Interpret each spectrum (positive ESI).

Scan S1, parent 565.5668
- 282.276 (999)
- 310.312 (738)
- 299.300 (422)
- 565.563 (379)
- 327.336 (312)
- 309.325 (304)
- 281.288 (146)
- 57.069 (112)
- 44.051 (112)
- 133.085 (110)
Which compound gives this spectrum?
Best ion formula, uncertain: C36H73N2O2+. The call may need more than this one scan. Eluted at 12.0 min.

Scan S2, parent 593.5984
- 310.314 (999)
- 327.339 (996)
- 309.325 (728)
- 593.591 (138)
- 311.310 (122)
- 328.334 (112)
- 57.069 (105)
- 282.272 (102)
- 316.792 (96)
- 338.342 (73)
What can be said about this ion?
The ion is C38H77N2O2+. This scan alone may not settle the call. Eluted at 12.2 min.

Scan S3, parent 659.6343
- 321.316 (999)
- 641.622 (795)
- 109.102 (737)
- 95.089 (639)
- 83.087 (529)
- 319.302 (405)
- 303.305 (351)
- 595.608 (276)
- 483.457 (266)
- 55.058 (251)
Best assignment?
Best ion formula, uncertain: C44H83O3+. Some main peaks are unassigned, so the spectrum may be mixed. Eluted at 12.4 min.

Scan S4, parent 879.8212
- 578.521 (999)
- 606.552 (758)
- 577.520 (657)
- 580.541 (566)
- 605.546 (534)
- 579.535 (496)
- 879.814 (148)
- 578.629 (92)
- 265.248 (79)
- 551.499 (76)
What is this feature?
Best ion formula, uncertain: C55H108NO6+. The selected precursor is its M+1 isotope peak. Eluted at 11.4 min.

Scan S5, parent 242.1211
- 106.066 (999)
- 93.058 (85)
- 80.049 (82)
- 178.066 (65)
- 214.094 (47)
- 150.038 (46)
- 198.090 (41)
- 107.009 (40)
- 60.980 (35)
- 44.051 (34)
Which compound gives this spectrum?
Best ion formula, uncertain: C12H20NO2S+. This scan alone may not settle the call. Eluted at 12.2 min.

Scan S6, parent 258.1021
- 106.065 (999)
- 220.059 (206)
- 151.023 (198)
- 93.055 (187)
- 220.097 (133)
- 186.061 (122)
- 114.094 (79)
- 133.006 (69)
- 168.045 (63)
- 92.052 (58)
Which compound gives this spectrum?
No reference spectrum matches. Formula: undetermined. Small ions: 106.065 C7H8N+. Eluted at 11.9 min.

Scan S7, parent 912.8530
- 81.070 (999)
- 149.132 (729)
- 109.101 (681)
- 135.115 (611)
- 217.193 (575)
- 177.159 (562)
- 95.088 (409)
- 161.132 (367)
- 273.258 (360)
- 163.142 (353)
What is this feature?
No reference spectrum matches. Formula: undetermined. Small ions: 161.132 C12H17+, 149.132 C11H17+, 109.101 C8H13+. Eluted at 11.9 min.

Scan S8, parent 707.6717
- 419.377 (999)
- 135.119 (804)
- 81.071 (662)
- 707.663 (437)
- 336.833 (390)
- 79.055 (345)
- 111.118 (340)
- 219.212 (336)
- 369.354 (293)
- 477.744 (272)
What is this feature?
Best ion formula, uncertain: C49H87O2+. Some main peaks are unassigned, so the spectrum may be mixed. Eluted at 11.9 min.

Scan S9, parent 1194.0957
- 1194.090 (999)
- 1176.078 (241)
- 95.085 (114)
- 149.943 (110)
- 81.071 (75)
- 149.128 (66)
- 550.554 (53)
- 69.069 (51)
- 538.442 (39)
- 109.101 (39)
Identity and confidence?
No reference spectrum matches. Formula: undetermined. Precursor loses H2O to 1176.078. Small ions: 149.128 C6H17N2O2+, 109.101 C8H13+, 95.085 C7H11+, 69.069 C5H9+. Eluted at 12.0 min.

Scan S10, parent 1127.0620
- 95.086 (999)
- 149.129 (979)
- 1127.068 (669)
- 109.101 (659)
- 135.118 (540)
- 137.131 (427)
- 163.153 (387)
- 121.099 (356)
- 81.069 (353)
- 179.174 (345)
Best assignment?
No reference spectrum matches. Formula: undetermined. Small ions: 109.101 C8H13+, 81.069 C6H9+. Eluted at 12.0 min.

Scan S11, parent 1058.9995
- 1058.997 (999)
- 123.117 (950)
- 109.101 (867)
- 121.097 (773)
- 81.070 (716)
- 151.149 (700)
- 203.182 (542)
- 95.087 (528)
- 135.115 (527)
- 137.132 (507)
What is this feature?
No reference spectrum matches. Formula: undetermined. Small ions: 137.132 C10H17+, 123.117 C9H15+, 121.097 C4H13N2O2+, 109.101 C8H13+. Eluted at 11.8 min.

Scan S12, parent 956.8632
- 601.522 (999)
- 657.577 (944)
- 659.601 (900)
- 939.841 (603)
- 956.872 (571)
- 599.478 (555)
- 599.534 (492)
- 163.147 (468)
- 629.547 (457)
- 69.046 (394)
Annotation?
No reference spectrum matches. Formula: undetermined. Small ions: 163.147 C12H19+. Eluted at 11.5 min.

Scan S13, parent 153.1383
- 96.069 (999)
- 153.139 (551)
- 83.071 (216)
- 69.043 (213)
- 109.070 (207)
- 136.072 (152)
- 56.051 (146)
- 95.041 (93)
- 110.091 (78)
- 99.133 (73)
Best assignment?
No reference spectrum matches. Formula: undetermined. Eluted at 11.6 min.

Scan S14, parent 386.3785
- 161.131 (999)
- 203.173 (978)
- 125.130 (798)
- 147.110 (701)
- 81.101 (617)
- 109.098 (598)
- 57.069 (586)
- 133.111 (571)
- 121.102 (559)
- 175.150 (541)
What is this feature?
The ion is C27H48N+. Some main peaks are unassigned, so the spectrum may be mixed. Eluted at 11.9 min.

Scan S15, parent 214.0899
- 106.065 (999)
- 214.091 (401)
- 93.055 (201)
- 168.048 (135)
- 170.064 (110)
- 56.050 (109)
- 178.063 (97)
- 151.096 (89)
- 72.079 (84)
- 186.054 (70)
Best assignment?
Likely formula C10H15NO2S ([M+H]+, ion C10H16NO2S+). This scan alone may not settle the call. (p = 0.86). Eluted at 11.6 min.
Annotated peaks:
56.050 C3H6N+
106.065 C7H8N+
214.091 C10H16NO2S+ precursor

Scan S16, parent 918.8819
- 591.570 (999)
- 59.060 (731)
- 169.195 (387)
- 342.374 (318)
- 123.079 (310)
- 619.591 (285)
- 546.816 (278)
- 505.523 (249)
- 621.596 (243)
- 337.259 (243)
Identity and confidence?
Best ion formula, uncertain: C59H116NO5+. This scan alone may not settle the call. Eluted at 12.0 min.

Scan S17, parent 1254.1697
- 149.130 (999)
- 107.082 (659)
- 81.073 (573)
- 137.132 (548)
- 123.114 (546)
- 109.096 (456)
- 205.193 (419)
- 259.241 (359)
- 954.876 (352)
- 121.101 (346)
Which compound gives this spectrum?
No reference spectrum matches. Formula: undetermined. Small ions: 137.132 C10H17+, 121.101 C9H13+. Eluted at 12.3 min.

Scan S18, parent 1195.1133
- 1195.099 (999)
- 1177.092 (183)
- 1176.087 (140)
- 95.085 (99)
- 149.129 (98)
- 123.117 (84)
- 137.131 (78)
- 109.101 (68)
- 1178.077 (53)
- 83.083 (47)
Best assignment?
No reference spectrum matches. Formula: undetermined. Small ions: 109.101 C8H13+, 95.085 C7H11+. Eluted at 12.1 min.

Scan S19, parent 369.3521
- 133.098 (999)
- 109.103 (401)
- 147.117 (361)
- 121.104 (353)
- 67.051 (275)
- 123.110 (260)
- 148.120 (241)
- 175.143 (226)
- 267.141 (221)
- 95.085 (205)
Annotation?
Best ion formula, uncertain: C27H45+. Some main peaks are unassigned, so the spectrum may be mixed. Eluted at 12.0 min.

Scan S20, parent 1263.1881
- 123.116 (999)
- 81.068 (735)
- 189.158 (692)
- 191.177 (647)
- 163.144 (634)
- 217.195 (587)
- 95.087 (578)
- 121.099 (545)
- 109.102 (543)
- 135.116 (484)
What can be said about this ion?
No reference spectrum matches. Formula: undetermined. Small ions: 163.144 C7H19N2O2+, 135.116 C10H15+, 123.116 C9H15+. Eluted at 12.2 min.

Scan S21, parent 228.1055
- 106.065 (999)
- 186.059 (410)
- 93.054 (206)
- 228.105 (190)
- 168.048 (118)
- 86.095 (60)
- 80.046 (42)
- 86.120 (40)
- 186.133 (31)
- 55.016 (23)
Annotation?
Best ion formula, uncertain: C11H18NO2S+. The call may need more than this one scan. (p = 0.79). Eluted at 11.5 min.
Annotated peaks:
106.065 C7H8N+
168.048 C8H10NOS+
228.105 C11H18NO2S+ precursor

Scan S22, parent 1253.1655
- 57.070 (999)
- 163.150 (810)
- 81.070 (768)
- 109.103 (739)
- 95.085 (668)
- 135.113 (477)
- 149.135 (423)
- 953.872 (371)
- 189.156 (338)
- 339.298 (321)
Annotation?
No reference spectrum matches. Formula: undetermined. Small ions: 95.085 C7H11+, 81.070 C6H9+, 57.070 C4H9+. Eluted at 12.3 min.

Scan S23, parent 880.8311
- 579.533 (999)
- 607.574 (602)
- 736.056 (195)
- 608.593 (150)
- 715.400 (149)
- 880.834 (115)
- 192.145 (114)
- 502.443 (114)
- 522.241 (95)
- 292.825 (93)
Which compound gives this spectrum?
Best ion formula, uncertain: C55H110NO6+. Eluted at 11.7 min.
Annotated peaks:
502.443 C29H60NO5+
579.533 C37H71O4+
608.593 C39H78NO3+
880.834 C55H110NO6+ precursor

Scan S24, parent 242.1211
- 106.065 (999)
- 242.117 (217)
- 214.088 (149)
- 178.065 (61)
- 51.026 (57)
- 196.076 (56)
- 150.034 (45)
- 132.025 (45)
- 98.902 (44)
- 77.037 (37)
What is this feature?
Best ion formula, uncertain: C12H20NO2S+. The call may need more than this one scan. (p = 0.72). Eluted at 11.5 min.
Annotated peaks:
106.065 C7H8N+
242.117 C12H20NO2S+ precursor

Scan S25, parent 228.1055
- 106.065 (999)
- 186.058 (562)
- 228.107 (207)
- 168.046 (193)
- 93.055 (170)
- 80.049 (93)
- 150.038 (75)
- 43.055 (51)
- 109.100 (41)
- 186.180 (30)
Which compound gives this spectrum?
Likely formula C11H17NO2S ([M+H]+, ion C11H18NO2S+). (p = 0.75). Eluted at 12.2 min.
Annotated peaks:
80.049 C5H6N+
106.065 C7H8N+
168.046 C8H10NOS+
186.058 C8H12NO2S+
Candidates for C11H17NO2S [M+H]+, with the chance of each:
N-(2-propan-2-ylsulfonylethyl)aniline, CC(C)S(=O)(=O)CCNc1ccccc1, p=17%
other, p=83%

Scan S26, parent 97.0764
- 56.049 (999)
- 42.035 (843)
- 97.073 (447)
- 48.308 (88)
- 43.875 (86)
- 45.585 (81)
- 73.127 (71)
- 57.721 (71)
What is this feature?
The ion is C5H9N2+. This scan alone may not settle the call. (p = 0.96). Eluted at 11.5 min.
Annotated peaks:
42.035 C2H4N+
56.049 C3H6N+

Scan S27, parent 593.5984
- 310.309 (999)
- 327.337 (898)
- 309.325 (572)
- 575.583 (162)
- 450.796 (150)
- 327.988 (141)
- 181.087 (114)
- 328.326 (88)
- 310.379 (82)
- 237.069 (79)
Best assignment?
[M+H]+ of C38H76N2O2; probably CCCCCCCCCCCCCCCCCC(=O)NCCNC(=O)CCCCCCCCCCCCCCCCC or a near isomer. Likely class: Fatty Acyls. This scan alone may not settle the call. (p = 0.71). Eluted at 11.7 min.
Annotated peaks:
309.325 C20H41N2+
310.309 C20H40NO+
575.583 C38H75N2O+
Candidates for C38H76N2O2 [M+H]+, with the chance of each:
CCCCCCCCCCCCCCCCCC(=O)NCCNC(=O)CCCCCCCCCCCCCCCCC, p=71%
other, p=29%

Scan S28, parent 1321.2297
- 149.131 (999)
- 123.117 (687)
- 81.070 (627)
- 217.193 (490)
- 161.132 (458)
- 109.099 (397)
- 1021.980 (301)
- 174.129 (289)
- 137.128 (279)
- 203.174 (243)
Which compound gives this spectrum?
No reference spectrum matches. Formula: undetermined. Small ions: 161.132 C12H17+, 81.070 C6H9+. Eluted at 12.4 min.

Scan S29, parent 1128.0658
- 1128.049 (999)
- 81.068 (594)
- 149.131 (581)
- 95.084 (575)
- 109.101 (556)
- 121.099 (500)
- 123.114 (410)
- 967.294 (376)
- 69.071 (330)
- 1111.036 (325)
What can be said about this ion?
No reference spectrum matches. Formula: undetermined. Precursor loses NH3 to 1111.036. Small ions: 109.101 C8H13+. Eluted at 12.0 min.

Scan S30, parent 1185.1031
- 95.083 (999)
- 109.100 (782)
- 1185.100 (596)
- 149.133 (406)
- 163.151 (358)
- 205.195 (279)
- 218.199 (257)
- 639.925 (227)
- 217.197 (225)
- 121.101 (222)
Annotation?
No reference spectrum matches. Formula: undetermined. Small ions: 121.101 C9H13+, 109.100 C8H13+. Eluted at 12.2 min.

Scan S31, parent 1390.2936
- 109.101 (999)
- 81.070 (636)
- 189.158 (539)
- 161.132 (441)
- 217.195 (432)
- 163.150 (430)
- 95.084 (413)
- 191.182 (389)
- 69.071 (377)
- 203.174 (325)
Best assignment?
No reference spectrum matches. Formula: undetermined. Small ions: 161.132 C12H17+, 81.070 C6H9+. Eluted at 12.4 min.

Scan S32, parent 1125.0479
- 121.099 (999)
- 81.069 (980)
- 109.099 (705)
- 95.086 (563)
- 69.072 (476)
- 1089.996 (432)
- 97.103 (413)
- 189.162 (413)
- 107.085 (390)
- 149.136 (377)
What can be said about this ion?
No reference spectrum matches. Formula: undetermined. Small ions: 107.085 C8H11+, 95.086 C7H11+. Eluted at 11.9 min.

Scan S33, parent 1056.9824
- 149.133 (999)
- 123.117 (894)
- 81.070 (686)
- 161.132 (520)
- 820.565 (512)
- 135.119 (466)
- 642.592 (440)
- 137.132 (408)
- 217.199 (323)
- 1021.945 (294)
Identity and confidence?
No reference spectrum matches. Formula: undetermined. Small ions: 161.132 C12H17+, 137.132 C10H17+. Eluted at 11.7 min.

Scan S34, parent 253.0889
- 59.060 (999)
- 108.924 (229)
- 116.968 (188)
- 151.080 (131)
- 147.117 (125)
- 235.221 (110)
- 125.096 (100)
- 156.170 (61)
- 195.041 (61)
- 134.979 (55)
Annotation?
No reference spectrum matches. Formula: undetermined. Small ions: 125.096 C8H13O+, 59.060 C2H7N2+. Eluted at 11.7 min.

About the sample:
Organism: Mus musculus
Method: Q-TOF positive mode, MS/MS, CSH column
Dataset: Metabolomics Workbench ST000321 - GNPS - Effects of LGG on current drinkers gut metabolism
MassIVE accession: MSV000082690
